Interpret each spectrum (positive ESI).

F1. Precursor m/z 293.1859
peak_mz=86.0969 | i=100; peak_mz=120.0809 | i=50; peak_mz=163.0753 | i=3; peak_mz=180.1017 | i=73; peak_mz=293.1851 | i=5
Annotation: [M+H]+ of C16H24N2O3; probably COC(=O)C(Cc1ccccc1)NC(=O)C(N)CC(C)C or a near isomer. Likely class: Carboxylic acids and derivatives. RT = 311 s.
Assigned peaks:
- 293.1851 C16H25N2O3+ (precursor)
- 180.1017 C10H14NO2+
- 120.0809 C8H10N+
- 86.0969 C5H12N+
Possible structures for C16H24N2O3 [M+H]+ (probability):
- 0.70 COC(=O)C(Cc1ccccc1)NC(=O)C(N)CC(C)C
- 0.30 something else

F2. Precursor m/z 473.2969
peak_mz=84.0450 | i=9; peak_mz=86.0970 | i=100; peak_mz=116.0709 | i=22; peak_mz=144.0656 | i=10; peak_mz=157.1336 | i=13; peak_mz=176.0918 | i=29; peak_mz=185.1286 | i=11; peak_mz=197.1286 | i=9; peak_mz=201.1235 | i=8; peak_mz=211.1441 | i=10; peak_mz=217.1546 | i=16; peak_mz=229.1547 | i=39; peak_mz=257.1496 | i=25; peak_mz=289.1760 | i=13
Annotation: C22H41N4O7+; most likely C22H40N4O7 as [M+H]+. No structure assigned. This scan alone may not settle the call. RT = 311 s.
Assigned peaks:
- 289.1760 C13H25N2O5+
- 257.1496 C12H21N2O4+
- 229.1547 C11H21N2O3+
- 217.1546 C10H21N2O3+
- 211.1441 C11H19N2O2+
- 201.1235 C9H17N2O3+
- 197.1286 C10H17N2O2+
- 185.1286 C9H17N2O2+
- 176.0918 C7H14NO4+
- 157.1336 C8H17N2O+
- 144.0656 C6H10NO3+
- 116.0709 C5H10NO2+
- 86.0970 C5H12N+
- 84.0450 C4H6NO+

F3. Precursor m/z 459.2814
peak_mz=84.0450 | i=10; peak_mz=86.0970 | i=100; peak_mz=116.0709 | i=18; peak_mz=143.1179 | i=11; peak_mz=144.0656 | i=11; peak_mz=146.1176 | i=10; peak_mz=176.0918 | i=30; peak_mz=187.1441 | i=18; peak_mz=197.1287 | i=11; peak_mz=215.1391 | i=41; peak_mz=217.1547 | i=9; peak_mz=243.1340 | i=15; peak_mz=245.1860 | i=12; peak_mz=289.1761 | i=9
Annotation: Best ion formula, uncertain: C21H39N4O7+. RT = 312 s.
Assigned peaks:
- 289.1761 C13H25N2O5+
- 245.1860 C12H25N2O3+
- 243.1340 C11H19N2O4+
- 217.1547 C10H21N2O3+
- 215.1391 C10H19N2O3+
- 197.1287 C10H17N2O2+
- 187.1441 C9H19N2O2+
- 176.0918 C7H14NO4+
- 146.1176 C7H16NO2+
- 144.0656 C6H10NO3+
- 143.1179 C7H15N2O+
- 116.0709 C5H10NO2+
- 86.0970 C5H12N+
- 84.0450 C4H6NO+

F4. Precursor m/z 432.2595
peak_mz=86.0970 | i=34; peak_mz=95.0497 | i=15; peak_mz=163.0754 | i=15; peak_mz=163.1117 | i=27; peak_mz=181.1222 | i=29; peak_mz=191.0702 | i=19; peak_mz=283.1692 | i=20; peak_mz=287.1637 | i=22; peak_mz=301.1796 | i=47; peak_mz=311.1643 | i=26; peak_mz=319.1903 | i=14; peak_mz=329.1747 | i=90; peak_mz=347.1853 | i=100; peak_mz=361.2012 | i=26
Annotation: Low-mass fragments fit 163.1117 C11H15O+, 95.0497 C6H7O+. Candidate ion formulas, none certain: C21H38NO8+, score 0.44. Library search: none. RT = 317 s

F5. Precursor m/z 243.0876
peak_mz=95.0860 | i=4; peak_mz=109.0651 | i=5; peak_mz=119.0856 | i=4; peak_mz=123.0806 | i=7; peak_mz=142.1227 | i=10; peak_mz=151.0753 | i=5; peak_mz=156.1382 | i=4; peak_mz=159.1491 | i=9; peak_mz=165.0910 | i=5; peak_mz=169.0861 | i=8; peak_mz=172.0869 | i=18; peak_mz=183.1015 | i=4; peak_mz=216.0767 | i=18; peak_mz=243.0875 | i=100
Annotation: Tentatively lumichrome, Cc1cc2nc3[nH]c(=O)[nH]c(=O)c3nc2cc1C or a related isomer (C12H10N4O2, [M+H]+). RT = 317 s

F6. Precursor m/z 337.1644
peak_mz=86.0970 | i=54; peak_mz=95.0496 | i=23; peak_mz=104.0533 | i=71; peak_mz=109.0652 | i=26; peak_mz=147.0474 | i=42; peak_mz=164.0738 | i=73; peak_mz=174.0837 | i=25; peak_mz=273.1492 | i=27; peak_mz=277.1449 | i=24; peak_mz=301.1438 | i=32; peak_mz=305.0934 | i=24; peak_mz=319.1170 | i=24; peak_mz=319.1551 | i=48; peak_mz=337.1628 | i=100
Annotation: Neutral losses: H2O to 319.1551, 2 H2O to 301.1438, CH2O2 + H2O to 273.1492. Low-mass fragments fit 109.0652 C7H9O+, 95.0496 C6H7O+. No confident formula. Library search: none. RT = 322 s

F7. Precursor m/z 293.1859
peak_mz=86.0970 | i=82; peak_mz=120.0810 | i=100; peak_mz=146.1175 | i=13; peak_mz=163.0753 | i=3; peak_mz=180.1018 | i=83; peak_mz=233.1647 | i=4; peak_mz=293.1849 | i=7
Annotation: [M+H]+ of C16H24N2O3; probably COC(=O)C(Cc1ccccc1)NC(=O)C(N)CC(C)C or a near isomer. Likely class: Carboxylic acids and derivatives. RT = 322 s.
Assigned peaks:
- 293.1849 C16H25N2O3+ (precursor)
- 180.1018 C10H14NO2+
- 146.1175 C7H16NO2+
- 120.0810 C8H10N+
- 86.0970 C5H12N+
Possible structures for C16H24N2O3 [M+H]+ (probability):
- 0.70 COC(=O)C(Cc1ccccc1)NC(=O)C(N)CC(C)C
- 0.30 something else

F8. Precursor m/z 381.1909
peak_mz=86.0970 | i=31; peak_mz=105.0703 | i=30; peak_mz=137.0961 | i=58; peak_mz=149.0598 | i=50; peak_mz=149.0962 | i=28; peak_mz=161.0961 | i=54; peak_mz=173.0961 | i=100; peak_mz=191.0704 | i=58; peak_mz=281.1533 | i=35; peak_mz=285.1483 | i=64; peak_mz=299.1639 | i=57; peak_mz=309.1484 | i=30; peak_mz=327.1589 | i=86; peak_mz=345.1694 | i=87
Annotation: Neutral losses: 2 H2O to 345.1694, 3 H2O to 327.1589. Low-mass fragments fit 137.0961 C9H13O+, 105.0703 C8H9+. No confident formula. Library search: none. RT = 322 s

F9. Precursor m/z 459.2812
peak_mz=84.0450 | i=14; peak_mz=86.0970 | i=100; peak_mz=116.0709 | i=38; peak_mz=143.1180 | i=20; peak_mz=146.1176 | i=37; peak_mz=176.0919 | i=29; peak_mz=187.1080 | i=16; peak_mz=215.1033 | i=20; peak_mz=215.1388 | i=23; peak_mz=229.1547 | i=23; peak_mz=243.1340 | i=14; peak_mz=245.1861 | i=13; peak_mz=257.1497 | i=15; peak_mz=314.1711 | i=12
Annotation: Best ion formula, uncertain: C21H39N4O7+. RT = 323 s.
Assigned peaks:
- 314.1711 C14H24N3O5+
- 257.1497 C12H21N2O4+
- 245.1861 C12H25N2O3+
- 243.1340 C11H19N2O4+
- 229.1547 C11H21N2O3+
- 215.1388 C10H19N2O3+
- 215.1033 C9H15N2O4+
- 187.1080 C8H15N2O3+
- 176.0919 C7H14NO4+
- 146.1176 C7H16NO2+
- 143.1180 C7H15N2O+
- 116.0709 C5H10NO2+
- 86.0970 C5H12N+
- 84.0450 C4H6NO+

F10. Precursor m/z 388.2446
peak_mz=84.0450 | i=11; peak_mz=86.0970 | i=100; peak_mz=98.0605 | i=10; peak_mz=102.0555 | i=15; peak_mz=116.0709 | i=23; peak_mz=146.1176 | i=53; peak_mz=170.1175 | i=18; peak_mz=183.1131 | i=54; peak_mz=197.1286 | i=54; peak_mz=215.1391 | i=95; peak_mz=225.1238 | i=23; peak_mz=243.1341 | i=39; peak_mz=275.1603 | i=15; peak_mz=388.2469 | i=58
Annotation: Low-mass fragments fit 170.1175 C9H16NO2+, 146.1176 C7H16NO2+, 116.0709 C5H10NO2+, 102.0555 C4H8NO2+, 98.0605 C5H8NO+. No confident formula. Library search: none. RT = 326 s

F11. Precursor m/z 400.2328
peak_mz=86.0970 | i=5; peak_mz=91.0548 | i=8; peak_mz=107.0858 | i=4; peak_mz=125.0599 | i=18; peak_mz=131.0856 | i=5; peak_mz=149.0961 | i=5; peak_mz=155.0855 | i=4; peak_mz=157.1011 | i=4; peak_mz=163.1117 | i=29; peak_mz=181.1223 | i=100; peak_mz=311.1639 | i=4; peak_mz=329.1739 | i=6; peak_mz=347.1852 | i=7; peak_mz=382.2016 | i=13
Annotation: C20H34NO7+; most likely C20H30O7 as [M+NH4]+. No structure assigned. RT = 327 s.
Assigned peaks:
- 347.1852 C20H27O5+ loss of 2 H2O + NH3
- 311.1639 C20H23O3+ loss of H11NO4
- 181.1223 C11H17O2+
- 163.1117 C11H15O+
- 157.1011 C12H13+
- 155.0855 C12H11+
- 125.0599 C7H9O2+
- 107.0858 C8H11+
- 91.0548 C7H7+

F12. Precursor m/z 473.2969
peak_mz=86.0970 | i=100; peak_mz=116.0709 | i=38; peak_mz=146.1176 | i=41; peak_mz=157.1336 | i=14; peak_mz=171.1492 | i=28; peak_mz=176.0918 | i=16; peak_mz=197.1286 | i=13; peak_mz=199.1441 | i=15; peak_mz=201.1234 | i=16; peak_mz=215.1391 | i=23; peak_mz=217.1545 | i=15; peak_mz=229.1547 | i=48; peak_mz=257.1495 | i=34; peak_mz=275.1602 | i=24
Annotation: C22H41N4O7+; most likely C22H40N4O7 as [M+H]+. No structure assigned. This scan alone may not settle the call. RT = 327 s.
Assigned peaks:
- 275.1602 C12H23N2O5+
- 257.1495 C12H21N2O4+
- 229.1547 C11H21N2O3+
- 217.1545 C10H21N2O3+
- 215.1391 C10H19N2O3+
- 201.1234 C9H17N2O3+
- 199.1441 C10H19N2O2+
- 197.1286 C10H17N2O2+
- 176.0918 C7H14NO4+
- 171.1492 C9H19N2O+
- 157.1336 C8H17N2O+
- 146.1176 C7H16NO2+
- 116.0709 C5H10NO2+
- 86.0970 C5H12N+

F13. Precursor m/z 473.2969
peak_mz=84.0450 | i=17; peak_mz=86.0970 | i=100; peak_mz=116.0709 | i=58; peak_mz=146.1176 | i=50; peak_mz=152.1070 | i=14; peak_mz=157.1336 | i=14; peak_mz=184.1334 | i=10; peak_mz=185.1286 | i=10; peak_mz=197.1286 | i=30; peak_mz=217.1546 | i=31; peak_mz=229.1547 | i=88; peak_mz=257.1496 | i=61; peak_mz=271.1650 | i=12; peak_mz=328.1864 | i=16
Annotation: C22H41N4O7+; most likely C22H40N4O7 as [M+H]+. No structure assigned. This scan alone may not settle the call. RT = 334 s.
Assigned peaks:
- 328.1864 C15H26N3O5+
- 271.1650 C13H23N2O4+
- 257.1496 C12H21N2O4+
- 229.1547 C11H21N2O3+
- 217.1546 C10H21N2O3+
- 197.1286 C10H17N2O2+
- 185.1286 C9H17N2O2+
- 184.1334 C10H18NO2+
- 157.1336 C8H17N2O+
- 152.1070 C9H14NO+
- 146.1176 C7H16NO2+
- 116.0709 C5H10NO2+
- 86.0970 C5H12N+
- 84.0450 C4H6NO+

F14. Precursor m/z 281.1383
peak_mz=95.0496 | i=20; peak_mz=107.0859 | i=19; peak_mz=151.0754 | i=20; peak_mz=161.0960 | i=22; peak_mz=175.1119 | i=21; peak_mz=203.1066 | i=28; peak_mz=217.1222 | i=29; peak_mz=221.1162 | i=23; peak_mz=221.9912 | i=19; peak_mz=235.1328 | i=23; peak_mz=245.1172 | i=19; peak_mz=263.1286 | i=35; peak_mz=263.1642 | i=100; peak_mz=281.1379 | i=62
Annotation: C15H21O5+; most likely C15H20O5 as [M+H]+. No structure assigned. RT = 337 s.
Assigned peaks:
- 281.1379 C15H21O5+ (precursor)
- 263.1286 C15H19O4+ loss of H2O
- 245.1172 C15H17O3+ loss of 2 H2O
- 235.1328 C14H19O3+ loss of CH2O2
- 217.1222 C14H17O2+ loss of CH2O2 + H2O
- 203.1066 C13H15O2+ loss of C2H6O3
- 175.1119 C12H15O+
- 161.0960 C11H13O+
- 151.0754 C9H11O2+
- 107.0859 C8H11+
- 95.0496 C6H7O+

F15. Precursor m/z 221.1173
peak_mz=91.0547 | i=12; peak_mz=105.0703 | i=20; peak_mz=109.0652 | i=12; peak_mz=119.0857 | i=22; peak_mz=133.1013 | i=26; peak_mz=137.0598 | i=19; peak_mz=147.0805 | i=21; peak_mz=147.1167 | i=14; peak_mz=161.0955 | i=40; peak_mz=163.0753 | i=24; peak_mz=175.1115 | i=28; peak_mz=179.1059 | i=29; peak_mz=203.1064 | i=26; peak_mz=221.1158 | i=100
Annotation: Neutral losses: H2O to 203.1064, C2H2O to 179.1059, CH2O2 to 175.1115, C2H4O2 to 161.0955. Low-mass fragments fit 147.1167 C11H15+, 137.0598 C8H9O2+, 119.0857 C9H11+, 109.0652 C7H9O+, 105.0703 C8H9+, 91.0547 C7H7+. Often a marker: 91.0547 (benzyl or tropylium); isomers are possible. No confident formula. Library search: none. RT = 338 s

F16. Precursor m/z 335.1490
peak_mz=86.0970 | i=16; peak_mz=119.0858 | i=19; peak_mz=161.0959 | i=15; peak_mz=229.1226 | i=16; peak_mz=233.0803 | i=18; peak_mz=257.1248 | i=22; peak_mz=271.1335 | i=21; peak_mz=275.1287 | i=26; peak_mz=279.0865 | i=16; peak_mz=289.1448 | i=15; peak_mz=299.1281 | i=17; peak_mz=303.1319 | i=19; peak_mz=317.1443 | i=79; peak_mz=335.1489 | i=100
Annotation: Neutral losses: 2 H2O to 299.1281, C4H8 to 279.0865, C2H4O2 to 275.1287, CH2O2 + H2O to 271.1335. Low-mass fragments fit 161.0959 C11H13O+, 119.0858 C9H11+. No confident formula. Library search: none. RT = 340 s

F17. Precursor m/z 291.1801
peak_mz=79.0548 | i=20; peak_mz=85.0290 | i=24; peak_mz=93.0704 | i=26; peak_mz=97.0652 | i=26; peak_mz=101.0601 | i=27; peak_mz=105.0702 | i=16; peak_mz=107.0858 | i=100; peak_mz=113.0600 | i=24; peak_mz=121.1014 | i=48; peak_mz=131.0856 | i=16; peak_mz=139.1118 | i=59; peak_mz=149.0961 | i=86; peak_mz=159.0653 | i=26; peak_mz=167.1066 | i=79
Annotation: C14H27O6+; most likely C14H26O6 as [M+H]+. No structure assigned. RT = 340 s.
Assigned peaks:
- 159.0653 C7H11O4+
- 139.1118 C9H15O+
- 113.0600 C6H9O2+
- 107.0858 C8H11+
- 105.0702 C8H9+
- 101.0601 C5H9O2+
- 97.0652 C6H9O+
- 93.0704 C7H9+
- 85.0290 C4H5O2+
- 79.0548 C6H7+

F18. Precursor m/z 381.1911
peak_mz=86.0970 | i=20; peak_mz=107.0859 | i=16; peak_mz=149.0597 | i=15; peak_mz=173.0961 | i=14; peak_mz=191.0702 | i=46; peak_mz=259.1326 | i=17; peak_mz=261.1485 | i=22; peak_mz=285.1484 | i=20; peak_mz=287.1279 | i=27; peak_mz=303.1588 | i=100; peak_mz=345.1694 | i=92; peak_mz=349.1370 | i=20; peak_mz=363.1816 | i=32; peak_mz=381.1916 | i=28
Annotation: Neutral losses: H2O to 363.1816, 2 H2O to 345.1694. Low-mass fragments fit 107.0859 C8H11+. No confident formula. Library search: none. RT = 341 s

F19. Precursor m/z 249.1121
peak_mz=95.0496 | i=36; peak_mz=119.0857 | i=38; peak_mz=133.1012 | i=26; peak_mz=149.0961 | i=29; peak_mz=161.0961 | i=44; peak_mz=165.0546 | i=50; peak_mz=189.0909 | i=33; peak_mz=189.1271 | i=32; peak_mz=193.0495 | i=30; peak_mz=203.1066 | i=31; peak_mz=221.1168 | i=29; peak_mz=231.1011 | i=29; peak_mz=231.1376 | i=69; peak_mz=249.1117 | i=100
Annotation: Composition C14H17O4+; not identified further. RT = 343 s.
Assigned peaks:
- 249.1117 C14H17O4+ (precursor)
- 231.1011 C14H15O3+ loss of H2O
- 221.1168 C13H17O3+ loss of CO
- 203.1066 C13H15O2+ loss of CH2O2
- 193.0495 C10H9O4+ loss of C4H8
- 189.0909 C12H13O2+ loss of C2H4O2
- 165.0546 C9H9O3+ loss of C5H8O
- 161.0961 C11H13O+ loss of C3H4O3
- 119.0857 C9H11+
- 95.0496 C6H7O+

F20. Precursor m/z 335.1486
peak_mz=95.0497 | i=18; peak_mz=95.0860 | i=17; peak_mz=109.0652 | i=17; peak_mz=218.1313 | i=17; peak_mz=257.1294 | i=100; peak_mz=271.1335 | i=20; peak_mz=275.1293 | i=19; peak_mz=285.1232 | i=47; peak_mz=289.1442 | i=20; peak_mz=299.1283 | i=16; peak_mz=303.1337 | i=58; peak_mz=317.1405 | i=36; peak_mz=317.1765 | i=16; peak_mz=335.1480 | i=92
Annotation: Neutral losses: 2 H2O to 299.1283, CH2O2 to 289.1442, CH2O2 + H2O to 271.1335. Low-mass fragments fit 109.0652 C7H9O+, 95.0860 C7H11+, 95.0497 C6H7O+. No confident formula. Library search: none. RT = 347 s

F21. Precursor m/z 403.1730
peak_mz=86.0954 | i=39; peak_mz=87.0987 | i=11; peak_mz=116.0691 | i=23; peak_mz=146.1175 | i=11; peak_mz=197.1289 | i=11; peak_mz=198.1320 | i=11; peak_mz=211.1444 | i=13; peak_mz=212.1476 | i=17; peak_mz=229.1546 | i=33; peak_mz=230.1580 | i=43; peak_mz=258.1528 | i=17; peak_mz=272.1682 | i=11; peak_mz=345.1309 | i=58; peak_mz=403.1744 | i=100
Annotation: Low-mass fragments fit 146.1175 C7H16NO2+. No confident formula. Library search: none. RT = 350 s

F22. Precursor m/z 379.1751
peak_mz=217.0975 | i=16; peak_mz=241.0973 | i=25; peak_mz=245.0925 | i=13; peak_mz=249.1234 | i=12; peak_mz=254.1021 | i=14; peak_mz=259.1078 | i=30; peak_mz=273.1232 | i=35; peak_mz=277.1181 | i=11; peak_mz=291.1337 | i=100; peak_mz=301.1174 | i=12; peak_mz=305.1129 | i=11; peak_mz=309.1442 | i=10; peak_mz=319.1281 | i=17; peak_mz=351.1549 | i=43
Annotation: Reads as metal adduct ion. RT = 354 s

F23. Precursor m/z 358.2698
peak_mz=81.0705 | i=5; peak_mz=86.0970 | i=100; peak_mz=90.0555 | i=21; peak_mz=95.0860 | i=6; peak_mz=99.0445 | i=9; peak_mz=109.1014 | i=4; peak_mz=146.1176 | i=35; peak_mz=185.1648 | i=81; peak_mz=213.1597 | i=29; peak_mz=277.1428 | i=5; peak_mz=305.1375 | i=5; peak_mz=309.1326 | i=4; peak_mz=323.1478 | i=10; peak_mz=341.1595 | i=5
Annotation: Tentatively Leu-Leu-Ile, CCC(C)C(NC(=O)C(CC(C)C)NC(=O)C(N)CC(C)C)C(=O)O or a related isomer (C18H35N3O4, [M+H]+). Likely class: Polypeptides. RT = 354 s.
Assigned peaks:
- 213.1597 C11H21N2O2+
- 185.1648 C10H21N2O+
- 146.1176 C7H16NO2+
- 109.1014 C8H13+
- 99.0445 C5H7O2+
- 95.0860 C7H11+
- 90.0555 C3H8NO2+
- 86.0970 C5H12N+
- 81.0705 C6H9+

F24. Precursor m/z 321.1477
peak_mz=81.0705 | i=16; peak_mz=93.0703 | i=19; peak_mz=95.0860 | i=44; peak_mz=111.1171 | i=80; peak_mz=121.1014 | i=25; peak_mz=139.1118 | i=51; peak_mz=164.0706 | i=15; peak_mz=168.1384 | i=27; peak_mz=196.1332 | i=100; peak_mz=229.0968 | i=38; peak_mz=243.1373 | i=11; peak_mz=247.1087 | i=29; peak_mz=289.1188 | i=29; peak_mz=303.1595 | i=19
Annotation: Best ion formula, uncertain: C13H25N2O5S+. RT = 355 s.
Assigned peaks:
- 196.1332 C11H18NO2+
- 168.1384 C10H18NO+
- 164.0706 C9H10NO2+
- 139.1118 C9H15O+
- 111.1171 C8H15+
- 95.0860 C7H11+
- 93.0703 C7H9+
- 81.0705 C6H9+
Possible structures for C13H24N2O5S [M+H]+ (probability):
- 0.14 CCCCCCC=CC(=O)NCC(=O)NCCS(=O)(=O)O (in silico)
- 0.86 something else

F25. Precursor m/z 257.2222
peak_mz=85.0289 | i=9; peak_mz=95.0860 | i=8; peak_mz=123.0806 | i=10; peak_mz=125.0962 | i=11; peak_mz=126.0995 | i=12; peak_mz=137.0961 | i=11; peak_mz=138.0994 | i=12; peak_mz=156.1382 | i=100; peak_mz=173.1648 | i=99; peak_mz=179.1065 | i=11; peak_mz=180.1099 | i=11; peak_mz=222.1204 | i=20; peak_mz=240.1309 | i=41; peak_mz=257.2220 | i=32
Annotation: C14H29N2O2+; most likely C14H28N2O2 as [M+H]+. No structure assigned. This scan alone may not settle the call. RT = 359 s.
Assigned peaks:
- 257.2220 C14H29N2O2+ (precursor)
- 173.1648 C9H21N2O+ loss of C5H8O
- 156.1382 C9H18NO+
- 137.0961 C9H13O+
- 125.0962 C8H13O+
- 123.0806 C8H11O+
- 95.0860 C7H11+
- 85.0289 C4H5O2+

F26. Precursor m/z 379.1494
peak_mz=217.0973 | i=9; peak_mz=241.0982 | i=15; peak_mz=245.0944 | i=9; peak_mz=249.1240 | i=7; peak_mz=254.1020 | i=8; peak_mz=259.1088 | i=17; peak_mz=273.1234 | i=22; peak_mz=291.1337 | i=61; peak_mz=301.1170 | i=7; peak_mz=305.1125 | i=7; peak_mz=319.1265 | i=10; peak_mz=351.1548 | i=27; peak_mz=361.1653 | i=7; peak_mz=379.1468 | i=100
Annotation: Neutral losses: CO to 351.1548, C6H10O5 to 217.0973. No confident formula. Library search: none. RT = 360 s

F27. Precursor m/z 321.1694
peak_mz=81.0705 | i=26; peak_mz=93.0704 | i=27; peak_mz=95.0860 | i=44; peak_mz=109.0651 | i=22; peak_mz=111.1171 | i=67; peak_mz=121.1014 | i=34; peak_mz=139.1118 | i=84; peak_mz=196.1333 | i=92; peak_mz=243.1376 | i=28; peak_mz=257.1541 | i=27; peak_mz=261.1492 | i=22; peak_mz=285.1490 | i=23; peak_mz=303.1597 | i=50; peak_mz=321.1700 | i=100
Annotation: Composition C18H25O5+; not identified further. RT = 367 s.
Assigned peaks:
- 321.1700 C18H25O5+ (precursor)
- 303.1597 C18H23O4+ loss of H2O
- 285.1490 C18H21O3+ loss of 2 H2O
- 261.1492 C16H21O3+ loss of C2H4O2
- 257.1541 C17H21O2+ loss of CH2O2 + H2O
- 243.1376 C16H19O2+ loss of C2H6O3
- 139.1118 C9H15O+
- 111.1171 C8H15+
- 109.0651 C7H9O+
- 95.0860 C7H11+
- 93.0704 C7H9+
- 81.0705 C6H9+

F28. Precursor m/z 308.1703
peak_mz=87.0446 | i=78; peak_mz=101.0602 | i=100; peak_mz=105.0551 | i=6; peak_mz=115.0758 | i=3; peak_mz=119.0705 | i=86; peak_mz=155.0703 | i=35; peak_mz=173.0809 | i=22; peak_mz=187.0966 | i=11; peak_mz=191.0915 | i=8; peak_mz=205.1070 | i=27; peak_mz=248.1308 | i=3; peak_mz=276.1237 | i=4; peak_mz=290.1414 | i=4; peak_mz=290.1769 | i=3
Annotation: Tentatively COC(=O)CC(C)OC(=O)CC(C)OC(=O)CC(C)O (C13H22O7, [M+NH4]+). Likely class: Carboxylic acids and derivatives. RT = 369 s.
Assigned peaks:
- 205.1070 C9H17O5+
- 191.0915 C8H15O5+
- 187.0966 C9H15O4+
- 173.0809 C8H13O4+
- 155.0703 C8H11O3+
- 119.0705 C5H11O3+
- 105.0551 C4H9O3+
- 101.0602 C5H9O2+
- 87.0446 C4H7O2+
Possible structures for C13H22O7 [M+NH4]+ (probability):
- 0.51 COC(=O)CC(C)OC(=O)CC(C)OC(=O)CC(C)O
- 0.49 something else

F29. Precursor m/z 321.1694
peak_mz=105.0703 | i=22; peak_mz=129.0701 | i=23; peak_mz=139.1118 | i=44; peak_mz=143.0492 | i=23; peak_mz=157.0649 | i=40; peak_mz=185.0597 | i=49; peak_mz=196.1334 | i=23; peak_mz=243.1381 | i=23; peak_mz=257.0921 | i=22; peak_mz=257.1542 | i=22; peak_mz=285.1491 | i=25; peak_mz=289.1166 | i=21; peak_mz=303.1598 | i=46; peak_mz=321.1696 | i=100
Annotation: Composition C18H25O5+; not identified further. RT = 373 s.
Assigned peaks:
- 321.1696 C18H25O5+ (precursor)
- 303.1598 C18H23O4+ loss of H2O
- 285.1491 C18H21O3+ loss of 2 H2O
- 257.1542 C17H21O2+ loss of CH2O2 + H2O
- 243.1381 C16H19O2+ loss of C2H6O3
- 157.0649 C11H9O+
- 143.0492 C10H7O+
- 139.1118 C9H15O+
- 129.0701 C10H9+
- 105.0703 C8H9+

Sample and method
Source given for the study: environmental samples
Acquired on: Q Exactive
Method: IODA acquisition, positive mode
Material: seawater dissolved organic matter
Dataset: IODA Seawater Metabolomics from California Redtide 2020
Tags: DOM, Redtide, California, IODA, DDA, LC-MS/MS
